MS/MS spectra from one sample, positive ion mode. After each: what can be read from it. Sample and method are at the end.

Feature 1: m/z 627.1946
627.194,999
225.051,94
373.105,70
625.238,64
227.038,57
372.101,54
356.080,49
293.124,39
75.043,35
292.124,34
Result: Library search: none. No formula scored well. Small ions: 75.043 C3H7O2+. RT = 772 s

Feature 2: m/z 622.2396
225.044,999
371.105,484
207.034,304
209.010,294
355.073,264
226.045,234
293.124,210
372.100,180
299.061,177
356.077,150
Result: Likely siloxane background ion. A better scan would help confirm this. RT = 772 s

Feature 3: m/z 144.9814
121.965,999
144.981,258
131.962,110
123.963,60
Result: Likely inorganic or metal-containing ion. RT = 773 s

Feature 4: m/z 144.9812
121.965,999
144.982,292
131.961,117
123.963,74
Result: Likely inorganic or metal-containing ion. RT = 774 s

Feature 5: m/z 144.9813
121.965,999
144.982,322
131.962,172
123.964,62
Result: Likely inorganic or metal-containing ion. RT = 775 s

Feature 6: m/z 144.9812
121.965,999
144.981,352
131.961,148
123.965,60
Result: Likely inorganic or metal-containing ion. RT = 775 s

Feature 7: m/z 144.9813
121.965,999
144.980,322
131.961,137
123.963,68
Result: Likely inorganic or metal-containing ion. RT = 776 s

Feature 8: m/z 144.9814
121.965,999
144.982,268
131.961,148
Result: Likely inorganic or metal-containing ion. RT = 777 s

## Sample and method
Source: Citrus sinensis
Acquired on: maXis 4G
Extract: ethanol
Material: leaf
Strain: Valencia orange
Title: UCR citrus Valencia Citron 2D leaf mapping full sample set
